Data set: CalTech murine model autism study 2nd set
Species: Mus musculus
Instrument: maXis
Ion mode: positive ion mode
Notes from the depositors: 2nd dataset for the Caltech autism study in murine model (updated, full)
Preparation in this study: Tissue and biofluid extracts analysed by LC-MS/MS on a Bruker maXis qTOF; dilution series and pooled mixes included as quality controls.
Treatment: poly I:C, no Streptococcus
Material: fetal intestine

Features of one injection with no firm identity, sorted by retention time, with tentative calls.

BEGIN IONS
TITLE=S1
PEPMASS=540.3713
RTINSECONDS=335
241.197 73
255.211 173 C19H27+
365.320 290 C27H41+
366.324 85
383.334 92 C24H47OS+
486.342 144 C30H48NO2S+ (loss of 3 H2O)
504.348 396
522.363 220 C30H52NO4S+ (loss of H2O)
538.349 89
540.373 999 precursor
END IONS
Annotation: Best ion formula, uncertain: C30H54NO5S+. This scan alone may not settle the call.

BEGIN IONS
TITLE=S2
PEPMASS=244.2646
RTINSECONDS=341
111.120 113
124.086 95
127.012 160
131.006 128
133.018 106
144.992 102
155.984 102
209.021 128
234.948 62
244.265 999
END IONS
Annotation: Best ion formula, uncertain: C15H34NO+. This scan alone may not settle the call.

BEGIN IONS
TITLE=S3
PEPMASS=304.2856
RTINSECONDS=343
79.055 17 C6H7+
118.087 15 C5H12NO2+
122.081 106 C4H12NO3+
135.117 12 C10H15+
210.995 12
251.234 12
256.265 37
284.205 12
302.271 37
304.285 999 precursor
END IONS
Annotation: Best ion formula, uncertain: C17H38NO3+.

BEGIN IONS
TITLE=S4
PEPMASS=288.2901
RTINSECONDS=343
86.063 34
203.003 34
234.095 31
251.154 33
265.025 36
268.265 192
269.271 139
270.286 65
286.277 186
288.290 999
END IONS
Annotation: Composition C17H38NO2+; not identified further. This scan alone may not settle the call.

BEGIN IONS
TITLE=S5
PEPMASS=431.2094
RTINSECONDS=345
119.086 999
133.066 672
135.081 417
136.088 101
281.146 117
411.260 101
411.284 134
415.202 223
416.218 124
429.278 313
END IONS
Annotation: Low-mass fragments fit 135.081 C9H11O+, 119.086 C9H11+. No formula scored well. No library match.

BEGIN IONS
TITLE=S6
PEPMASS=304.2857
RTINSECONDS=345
83.084 8
102.056 36 C4H8NO2+
118.089 11
122.081 121 C4H12NO3+
187.986 9
284.169 9
302.011 9
302.180 11
302.268 47
304.286 999 precursor
END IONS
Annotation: Composition C17H38NO3+; not identified further. This scan alone may not settle the call.

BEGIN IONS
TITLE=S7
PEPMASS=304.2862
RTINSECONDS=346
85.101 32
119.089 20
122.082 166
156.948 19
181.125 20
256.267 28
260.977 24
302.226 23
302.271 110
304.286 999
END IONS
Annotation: Best ion formula, uncertain: C17H38NO3+. This scan alone may not settle the call.

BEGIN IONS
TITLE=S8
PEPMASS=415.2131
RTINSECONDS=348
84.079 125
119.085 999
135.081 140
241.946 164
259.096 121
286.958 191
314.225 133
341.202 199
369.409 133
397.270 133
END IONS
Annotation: Low-mass fragments fit 135.081 C9H11O+, 119.085 C9H11+. No formula scored well. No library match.

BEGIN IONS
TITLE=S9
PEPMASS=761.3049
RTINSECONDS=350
241.133 157
242.138 30
271.146 29
299.139 348 C17H19N2O3+
300.142 57
457.163 88 C23H25N2O8+
475.173 999 C23H27N2O9+
476.173 188 C27H26NO7+
477.178 34
761.303 166 precursor
END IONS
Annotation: [M+H]+ of C39H44N4O12; a weak lead is C=CC1=C(C)C(=Cc2[nH]c(Cc3[nH]c(C=C4NC(=O)C(C)=C4C=C)c(C)c3CCC(=O)O)c(CCC(=O)OC3C(O)OC(C(=O)O)C(O)C3O)c2C)NC1=O or something close to it.
Possible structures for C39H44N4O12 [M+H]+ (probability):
- Bilirubin glucuronide, C=CC1=C(C)C(=Cc2[nH]c(Cc3[nH]c(C=C4NC(=O)C(C)=C4C=C)c(C)c3CCC(=O)O)c(CCC(=O)OC3OC(C(=O)O)C(O)C(O)C3O)c2C)NC1=O: 0.22
- mono(glucosyluronic acid)bilirubin, C=CC1=C(C)C(=Cc2[nH]c(Cc3[nH]c(C=C4NC(=O)C(C)=C4C=C)c(C)c3CCC(=O)OC3OC(C(=O)O)C(O)C(O)C3O)c(CCC(=O)O)c2C)NC1=O: 0.13
- C=CC1=C(C)C(=Cc2[nH]c(Cc3[nH]c(C=C4NC(=O)C(C)=C4C=C)c(C)c3CCC(=O)O)c(CCC(=O)OC3C(O)OC(C(=O)O)C(O)C3O)c2C)NC1=O: 0.12
- C=CC1=C(C)C(=Cc2[nH]c(Cc3[nH]c(C=C4NC(=O)C(C)=C4C=C)c(C)c3CCC(=O)OC3C(O)C(O)OC(C(=O)O)C3O)c(CCC(=O)O)c2C)NC1=O: 0.04
- C=CC1=C(C)C(=Cc2[nH]c(Cc3[nH]c(C=C4NC(=O)C(C)=C4C=C)c(C)c3CCC(=O)O)c(CCC(=O)OC3C(O)C(O)OC(C(=O)O)C3O)c2C)NC1=O: 0.03
- something else: 0.46

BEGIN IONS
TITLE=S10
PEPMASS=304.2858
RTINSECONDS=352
88.074 11
118.087 26 C5H12NO2+
122.082 26 C4H12NO3+
242.246 7
256.265 206 C16H34NO+ (loss of CH4O2)
257.268 29
258.271 5
286.272 8
287.284 8
304.286 999 precursor
END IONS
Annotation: [M+H]+ of C17H37NO3; a weak lead is N,N-bis(2-hydroxyethyl)tridecan-1-amine oxide, CCCCCCCCCCCCC[N+]([O-])(CCO)CCO or something close to it.
Possible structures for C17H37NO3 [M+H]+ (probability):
- N,N-bis(2-hydroxyethyl)tridecan-1-amine oxide, CCCCCCCCCCCCC[N+]([O-])(CCO)CCO: 0.40
- something else: 0.60

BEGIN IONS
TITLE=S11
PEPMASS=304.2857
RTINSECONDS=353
86.061 6
88.076 6
118.087 17 C5H12NO2+
122.083 16
256.264 195 C16H34NO+ (loss of CH4O2)
257.267 29
286.275 15 C17H36NO2+ (loss of H2O)
304.285 999 precursor
END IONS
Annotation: [M+H]+ of C17H37NO3; a weak lead is N,N-bis(2-hydroxyethyl)tridecan-1-amine oxide, CCCCCCCCCCCCC[N+]([O-])(CCO)CCO or something close to it. Likely class: Organonitrogen compounds.
Possible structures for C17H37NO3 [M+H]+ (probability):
- N,N-bis(2-hydroxyethyl)tridecan-1-amine oxide, CCCCCCCCCCCCC[N+]([O-])(CCO)CCO: 0.40
- something else: 0.60

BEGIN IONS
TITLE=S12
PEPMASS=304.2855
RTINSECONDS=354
88.075 10
118.088 8
122.082 31 C4H12NO3+
256.265 215 C16H34NO+ (loss of CH4O2)
257.267 22
286.277 16
304.285 999 precursor
END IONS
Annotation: [M+H]+ of C17H37NO3; a weak lead is N,N-bis(2-hydroxyethyl)tridecan-1-amine oxide, CCCCCCCCCCCCC[N+]([O-])(CCO)CCO or something close to it. Likely class: Organonitrogen compounds.
Possible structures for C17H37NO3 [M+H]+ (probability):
- N,N-bis(2-hydroxyethyl)tridecan-1-amine oxide, CCCCCCCCCCCCC[N+]([O-])(CCO)CCO: 0.40
- something else: 0.60

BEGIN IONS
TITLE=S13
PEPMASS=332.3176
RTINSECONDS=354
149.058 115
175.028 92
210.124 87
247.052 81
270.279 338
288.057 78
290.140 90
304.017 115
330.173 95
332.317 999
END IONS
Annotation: Best ion formula, uncertain: C19H42NO3+. This scan alone may not settle the call.

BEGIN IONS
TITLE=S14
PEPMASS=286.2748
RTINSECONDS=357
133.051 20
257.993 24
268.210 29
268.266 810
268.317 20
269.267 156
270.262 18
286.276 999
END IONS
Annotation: Composition C17H36NO2+; not identified further. This scan alone may not settle the call.

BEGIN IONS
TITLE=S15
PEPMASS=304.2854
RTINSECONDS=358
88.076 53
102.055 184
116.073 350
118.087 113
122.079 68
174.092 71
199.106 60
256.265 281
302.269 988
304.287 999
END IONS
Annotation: Best ion formula, uncertain: C17H38NO3+. This scan alone may not settle the call.

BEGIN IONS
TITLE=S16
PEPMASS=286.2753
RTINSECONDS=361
100.075 42 C5H10NO+
118.927 18
153.980 18
239.990 16
242.974 16
268.190 16
268.216 26
268.265 596 C17H34NO+ (loss of H2O)
269.268 128
286.275 999 precursor
END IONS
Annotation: Likely formula C17H35NO2 ([M+H]+, ion C17H36NO2+). This scan alone may not settle the call.

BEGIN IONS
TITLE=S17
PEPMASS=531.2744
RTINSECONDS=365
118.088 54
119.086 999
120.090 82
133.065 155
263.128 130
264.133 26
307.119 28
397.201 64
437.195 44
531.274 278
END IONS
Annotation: Low-mass fragments fit 119.086 C9H11+. Ranked ion formulas (unconfirmed): C25H43N2O8S+, score 0.19. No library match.

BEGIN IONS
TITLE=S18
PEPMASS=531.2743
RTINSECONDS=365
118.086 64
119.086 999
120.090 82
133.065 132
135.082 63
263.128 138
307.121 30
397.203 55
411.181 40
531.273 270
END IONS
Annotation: Low-mass fragments fit 119.086 C9H11+, 118.086 C5H12NO2+. No formula scored well. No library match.

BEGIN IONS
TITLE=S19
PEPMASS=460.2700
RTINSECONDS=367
99.081 70 C6H11O+
119.085 999 C9H11+
120.086 126
135.083 221
147.065 106 C6H11O4+
217.206 72
281.134 165
415.212 663 C24H31O6+ (loss of C2H7N)
417.227 77 C24H33O6+ (loss of C2H5N)
460.276 369 precursor
END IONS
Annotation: Best ion formula, uncertain: C26H38NO6+.

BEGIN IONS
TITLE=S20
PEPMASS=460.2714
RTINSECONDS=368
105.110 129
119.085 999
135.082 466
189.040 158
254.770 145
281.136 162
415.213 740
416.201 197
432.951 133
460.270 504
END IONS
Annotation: Best ion formula, uncertain: C27H34N5O2+.

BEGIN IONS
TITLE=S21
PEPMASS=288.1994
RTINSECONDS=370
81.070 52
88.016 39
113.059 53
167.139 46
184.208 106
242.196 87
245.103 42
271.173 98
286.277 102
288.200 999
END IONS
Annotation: Best ion formula, uncertain: C15H30NO2S+. This scan alone may not settle the call.

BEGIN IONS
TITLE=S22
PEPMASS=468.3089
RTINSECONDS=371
124.998 36
184.012 20
184.075 999 C5H15NO4P+
203.127 25
285.246 36
297.998 21
450.304 25
468.309 525 precursor
END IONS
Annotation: Composition C22H47NO7P+; not identified further. This scan alone may not settle the call.

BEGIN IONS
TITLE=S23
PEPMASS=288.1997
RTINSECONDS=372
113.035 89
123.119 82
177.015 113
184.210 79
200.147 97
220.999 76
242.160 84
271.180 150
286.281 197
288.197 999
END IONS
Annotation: No formula scored well. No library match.

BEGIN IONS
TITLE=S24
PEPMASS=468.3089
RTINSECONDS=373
125.003 23
184.074 999 C5H15NO4P+
185.080 47
186.081 33
229.226 25
277.950 22
285.255 20
410.976 26
419.021 21
468.311 775 precursor
END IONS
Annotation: Composition C22H47NO7P+; not identified further. Likely class: Glycerophospholipids. This scan alone may not settle the call.

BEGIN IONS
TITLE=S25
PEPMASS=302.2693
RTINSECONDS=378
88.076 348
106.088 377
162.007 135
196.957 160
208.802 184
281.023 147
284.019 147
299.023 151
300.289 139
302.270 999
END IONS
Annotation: Composition C17H36NO3+; not identified further. This scan alone may not settle the call.

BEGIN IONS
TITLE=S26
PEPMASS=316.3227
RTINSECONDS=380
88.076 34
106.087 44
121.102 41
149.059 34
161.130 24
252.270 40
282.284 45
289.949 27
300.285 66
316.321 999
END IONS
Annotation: Composition C19H42NO2+; not identified further. This scan alone may not settle the call.

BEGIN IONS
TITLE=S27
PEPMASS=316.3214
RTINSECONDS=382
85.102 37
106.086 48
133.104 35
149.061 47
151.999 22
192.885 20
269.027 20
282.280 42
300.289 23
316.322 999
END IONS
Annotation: Composition C19H42NO2+; not identified further.

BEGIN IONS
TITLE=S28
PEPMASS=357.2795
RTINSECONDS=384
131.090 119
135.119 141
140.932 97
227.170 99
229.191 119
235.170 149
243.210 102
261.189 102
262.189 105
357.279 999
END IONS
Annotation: Best ion formula, uncertain: C24H37O2+.

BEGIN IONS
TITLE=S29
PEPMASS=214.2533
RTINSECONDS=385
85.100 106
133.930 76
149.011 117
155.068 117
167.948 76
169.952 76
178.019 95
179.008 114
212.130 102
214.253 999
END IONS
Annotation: Best ion formula, uncertain: C14H32N+.

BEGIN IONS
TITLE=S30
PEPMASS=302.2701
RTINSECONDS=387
88.065 74
88.078 155
95.085 76 C7H11+
106.087 474 C4H12NO2+
165.064 64
172.940 66
190.974 61
241.217 250 C15H29O2+ (loss of C2H7NO)
242.224 66
302.269 999 precursor
END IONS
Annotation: Best ion formula, uncertain: C17H36NO3+.
Possible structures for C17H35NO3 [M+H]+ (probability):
- N,N-bis(2-hydroxyethyl)tridecanamide, CCCCCCCCCCCCC(=O)N(CCO)CCO: 0.29
- something else: 0.71

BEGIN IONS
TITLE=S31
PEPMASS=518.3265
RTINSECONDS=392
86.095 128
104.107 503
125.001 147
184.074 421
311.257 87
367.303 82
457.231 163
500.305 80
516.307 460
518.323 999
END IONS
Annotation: Composition C26H49NO7P+; not identified further. This scan alone may not settle the call.

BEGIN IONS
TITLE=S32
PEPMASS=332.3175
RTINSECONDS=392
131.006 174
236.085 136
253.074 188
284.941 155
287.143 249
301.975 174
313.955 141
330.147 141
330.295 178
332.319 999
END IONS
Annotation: Best ion formula, uncertain: C19H42NO3+. This scan alone may not settle the call. Much of the strong signal is not assigned to this ion.

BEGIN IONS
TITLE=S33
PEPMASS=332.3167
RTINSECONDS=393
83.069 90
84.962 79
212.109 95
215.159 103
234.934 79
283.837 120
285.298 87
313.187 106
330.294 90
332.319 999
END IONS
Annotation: Best ion formula, uncertain: C19H42NO3+. This scan alone may not settle the call.

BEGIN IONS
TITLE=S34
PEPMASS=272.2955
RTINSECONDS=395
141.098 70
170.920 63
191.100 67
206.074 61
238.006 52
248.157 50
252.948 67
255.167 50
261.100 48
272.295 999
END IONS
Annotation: Best ion formula, uncertain: C17H38NO+. May be an in-source fragment.
